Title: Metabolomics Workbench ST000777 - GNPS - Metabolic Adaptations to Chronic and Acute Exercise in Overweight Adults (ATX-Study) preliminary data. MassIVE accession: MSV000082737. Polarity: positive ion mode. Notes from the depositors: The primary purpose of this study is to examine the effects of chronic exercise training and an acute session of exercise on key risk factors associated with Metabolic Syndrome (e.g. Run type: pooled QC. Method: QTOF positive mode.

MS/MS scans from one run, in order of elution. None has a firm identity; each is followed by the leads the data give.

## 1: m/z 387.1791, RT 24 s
strong (>30%): 105.071 [C8H9+] 387.178 [C22H27O6+ (precursor)]
medium (5-30%): 121.063 327.079
weak (<5%): 77.040 93.072 119.048 [C8H7O+] 129.053 129.063 160.895 223.094 308.919 369.090 369.179
Tentatively Cc1ccc(C2OC3COC(c4ccc(C)cc4)OC3C(C(O)CO)O2)cc1 (C22H26O6, [M+H]+). This scan alone may not settle the call.
Ranked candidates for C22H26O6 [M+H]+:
Cc1ccc(C2OC3COC(c4ccc(C)cc4)OC3C(C(O)CO)O2)cc1 (0.51)
Cc1ccccc1C1(C)OC2COC(c3ccccc3)OC2C(C(O)CO)O1 (0.04)
Cc1ccc(C2OCC(C3OC(c4ccc(C)cc4)OC3C(O)CO)O2)cc1 (0.04)
Cc1cccc(C2OC3COC(c4cccc(C)c4)OC3C(C(O)CO)O2)c1 (0.03)
none of these (0.38)

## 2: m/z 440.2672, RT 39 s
strong (>30%): 180.981 [C4H5O6S+] 198.992 423.241 [C20H39O7S+] 440.263 [C20H42NO7S+ (precursor)]
medium (5-30%): 113.134 292.207
weak (<5%): 71.085 99.006
Likely Docusate, CCCCC(CC)COC(=O)CC(C(=O)OCC(CC)CCCC)S(=O)(=O)O (C20H38O7S, [M+NH4]+). Likely class: Fatty Acyls.
Ranked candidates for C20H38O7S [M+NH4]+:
Docusate, CCCCC(CC)COC(=O)CC(C(=O)OCC(CC)CCCC)S(=O)(=O)O (0.75)
1,4-dioctoxy-1,4-dioxobutane-2-sulfonic acid, CCCCCCCCOC(=O)CC(C(=O)OCCCCCCCC)S(=O)(=O)O (0.04)
none of these (0.21)

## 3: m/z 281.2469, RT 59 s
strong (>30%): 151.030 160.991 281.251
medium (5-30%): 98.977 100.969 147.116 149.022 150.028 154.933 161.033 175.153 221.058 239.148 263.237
Losses from the precursor: H2O to 263.237.

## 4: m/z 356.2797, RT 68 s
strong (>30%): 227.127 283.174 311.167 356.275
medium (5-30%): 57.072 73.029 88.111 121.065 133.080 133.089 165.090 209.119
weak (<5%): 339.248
Tentatively CC(C)(C)CC(C)(C)c1ccc(OCCOCCOCCO)cc1 or a related isomer (C20H34O4, [M+NH4]+).

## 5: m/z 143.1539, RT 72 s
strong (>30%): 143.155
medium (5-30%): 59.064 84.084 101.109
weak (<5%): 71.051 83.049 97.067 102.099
The ion is C8H19N2+. This scan alone may not settle the call.

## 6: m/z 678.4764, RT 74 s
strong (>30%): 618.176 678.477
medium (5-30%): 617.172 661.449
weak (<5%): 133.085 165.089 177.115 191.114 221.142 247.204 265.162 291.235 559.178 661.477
Ion formula probably C35H68NO11+.

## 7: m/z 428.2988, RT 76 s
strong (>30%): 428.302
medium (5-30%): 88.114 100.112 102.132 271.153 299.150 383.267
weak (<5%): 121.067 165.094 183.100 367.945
Fragments with one fitting formula: 100.112 C6H14N+. Tentative formulas, best first: C23H42NO6+ (score 0.40, explains 52%).

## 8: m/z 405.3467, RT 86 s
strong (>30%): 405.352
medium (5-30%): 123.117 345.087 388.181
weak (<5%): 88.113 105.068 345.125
Fragments with one fitting formula: 123.117 C9H15+, 88.113 C5H14N+.

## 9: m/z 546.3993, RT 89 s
strong (>30%): 529.372 [C29H53O8+] 546.399 [C29H56NO8+ (precursor)]
medium (5-30%): 133.084 291.229 403.237 449.384 [C25H53O6+]
weak (<5%): 121.069 165.094 177.116 247.207 [C17H27O+] 335.271 466.398 486.071 529.197
Ion C29H56NO8+, likely [M+NH4]+ of C29H52O8; structure open. This scan alone may not settle the call.
Ranked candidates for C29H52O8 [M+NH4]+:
CCCCCCC(C)(C)c1ccc(OCCOCCOCCOCCOCCOCCOCCO)cc1 (0.25)
CCCCCCCCCc1ccc(OCCOCCOCCOCCOCCOCCOCCO)cc1 (0.12)
CCC(C)CCC(CC)c1ccc(OCCOCCOCCOCCOCCOCCOCCO)cc1 (0.04)
CC(C)CCCCCCc1ccc(OCCOCCOCCOCCOCCOCCOCCO)cc1 (0.03)
none of these (0.56)

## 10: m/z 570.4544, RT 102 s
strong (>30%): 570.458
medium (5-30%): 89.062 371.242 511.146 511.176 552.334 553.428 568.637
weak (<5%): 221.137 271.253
Ion formula probably C29H64NO9+. This scan alone may not settle the call.

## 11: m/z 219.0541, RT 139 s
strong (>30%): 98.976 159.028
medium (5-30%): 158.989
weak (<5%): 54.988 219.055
Likely metal adduct ion.

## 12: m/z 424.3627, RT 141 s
strong (>30%): 239.147 [C10H23O6+] 424.366 [C22H50NO6+ (precursor)]
medium (5-30%): 100.123 133.089 259.945
Tentatively Laureth-5, CCCCCCCCCCCCOCCOCCOCCOCCOCCO or a related isomer (C22H46O6, [M+NH4]+).
Ranked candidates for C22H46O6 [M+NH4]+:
Laureth-5, CCCCCCCCCCCCOCCOCCOCCOCCOCCO (0.52)
none of these (0.48)

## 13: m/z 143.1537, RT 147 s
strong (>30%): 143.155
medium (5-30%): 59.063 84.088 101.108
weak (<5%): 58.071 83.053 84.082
Ion C8H19N2+, likely [M+H]+ of C8H18N2; structure open.

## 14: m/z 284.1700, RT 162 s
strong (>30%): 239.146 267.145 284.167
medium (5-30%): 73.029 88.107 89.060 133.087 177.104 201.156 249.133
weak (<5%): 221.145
Losses from the precursor: H2O + NH3 to 249.133. Fragments with one fitting formula: 133.087 C6H13O3+, 89.060 C4H9O2+, 73.029 C3H5O2+.

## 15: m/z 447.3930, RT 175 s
strong (>30%): 447.395 [C28H51N2O2+ (precursor)]
medium (5-30%): 59.067 374.306 [C24H40NO2+]
weak (<5%): 356.287
Ion formula probably C28H51N2O2+.
Ranked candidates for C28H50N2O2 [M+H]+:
CCCCCC1C=CC(C(=O)NCC(C)C)C(CCCCC)C1C=CC(=O)NCC(C)C (0.11)
CCCCCC=CC1C(C(=O)NCC(C)C)C=CC(CCCCC)C1C(=O)NCC(C)C (0.04)
none of these (0.85)

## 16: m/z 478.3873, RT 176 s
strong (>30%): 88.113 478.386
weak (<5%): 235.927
Ion formula probably C29H52NO4+. This scan alone may not settle the call.

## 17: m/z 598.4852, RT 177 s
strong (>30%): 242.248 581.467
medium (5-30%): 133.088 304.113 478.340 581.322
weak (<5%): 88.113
Ion formula probably C31H68NO9+. This scan alone may not settle the call.

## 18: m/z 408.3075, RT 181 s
strong (>30%): 221.174 [C11H25O4+] 250.177 408.310 [C24H42NO4+ (precursor)]
medium (5-30%): 81.019 [CH5O4+] 149.023 [C8H5O3+] 167.041 178.120 222.184 [C14H24NO+] 266.172 362.304 [C23H40NO2+] 391.283 [C24H39O4+] 406.288
weak (<5%): 94.027 164.100
Ion formula probably C24H42NO4+. This scan alone may not settle the call.

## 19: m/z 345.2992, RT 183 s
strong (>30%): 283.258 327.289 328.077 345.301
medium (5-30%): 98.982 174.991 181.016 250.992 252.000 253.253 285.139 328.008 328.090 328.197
The ion is C20H41O4+.

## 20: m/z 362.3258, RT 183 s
strong (>30%): 283.263 [C18H35O2+] 327.289 [C20H39O3+] 345.298 [C20H41O4+]
medium (5-30%): 253.251 [C17H33O+] 362.326 [C20H44NO4+ (precursor)]
weak (<5%): 57.073 71.088 81.071 85.101 95.086 109.103 123.118 235.241 271.261
Probably MG 17:0, C20H40O4, as [M+NH4]+.

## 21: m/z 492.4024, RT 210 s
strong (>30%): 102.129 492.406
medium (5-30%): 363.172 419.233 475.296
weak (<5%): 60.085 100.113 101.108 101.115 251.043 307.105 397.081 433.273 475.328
The ion is C28H55NNaO4+. This ion alone may not settle the call.

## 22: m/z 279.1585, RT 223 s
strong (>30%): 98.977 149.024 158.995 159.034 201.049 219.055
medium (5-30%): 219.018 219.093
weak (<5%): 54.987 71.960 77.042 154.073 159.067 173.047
Ion formula probably C16H23O4+. May be an in-source fragment. Some main peaks are unassigned, so the spectrum may be mixed.

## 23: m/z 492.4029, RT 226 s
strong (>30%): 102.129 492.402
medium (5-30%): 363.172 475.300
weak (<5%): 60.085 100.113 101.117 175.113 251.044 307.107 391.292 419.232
Ion formula probably C30H54NO4+. This scan alone may not settle the call.

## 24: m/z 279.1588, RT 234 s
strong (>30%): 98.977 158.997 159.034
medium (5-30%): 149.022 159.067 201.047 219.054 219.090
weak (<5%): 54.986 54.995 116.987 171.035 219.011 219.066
Reads as calcium adduct ion (CaC10H27N2O4+).

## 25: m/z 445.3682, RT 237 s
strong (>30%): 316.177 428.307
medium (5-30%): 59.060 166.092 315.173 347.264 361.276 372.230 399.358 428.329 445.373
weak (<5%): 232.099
Ion formula probably C29H49O3+. This scan alone may not settle the call.

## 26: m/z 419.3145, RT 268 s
strong (>30%): 149.024 [C8H5O3+] 419.318 [C26H43O4+ (precursor)]
medium (5-30%): 71.088 275.173
weak (<5%): 85.108 88.112 121.030 127.145 298.880 336.195
Ion C26H43O4+, likely [M+H]+ of C26H42O4; structure open. Likely class: Benzene and substituted derivatives.
Ranked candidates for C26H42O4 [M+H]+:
Diisononyl phthalate, CC(C)CCCCCCOC(=O)c1ccccc1C(=O)OCCCCCCC(C)C (0.30)
bis(4,5,5-trimethylhexyl) benzene-1,2-dicarboxylate, CC(CCCOC(=O)c1ccccc1C(=O)OCCCC(C)C(C)(C)C)C(C)(C)C (0.05)
Octyl decyl phthalate, CCCCCCCCCCOC(=O)c1ccccc1C(=O)OCCCCCCCC (0.04)
CC(C)CCCCCCCCOC(=O)c1ccccc1C(=O)OCCCCC(C)C (0.04)
bis(4,5-dimethylheptyl) benzene-1,2-dicarboxylate, CCC(C)C(C)CCCOC(=O)c1ccccc1C(=O)OCCCC(C)C(C)CC (0.03)
none of these (0.54)

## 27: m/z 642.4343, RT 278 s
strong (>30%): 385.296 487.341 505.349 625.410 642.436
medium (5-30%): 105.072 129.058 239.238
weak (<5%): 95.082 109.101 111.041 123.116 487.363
Losses from the precursor: NH3 to 625.410.

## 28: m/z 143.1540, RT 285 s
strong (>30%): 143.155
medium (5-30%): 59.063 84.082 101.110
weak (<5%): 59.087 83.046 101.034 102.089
Ion formula probably C8H19N2+. This scan alone may not settle the call.

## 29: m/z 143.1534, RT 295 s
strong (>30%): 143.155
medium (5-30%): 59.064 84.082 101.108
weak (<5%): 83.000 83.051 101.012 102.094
Ion C8H19N2+, likely [M+H]+ of C8H18N2; structure open.
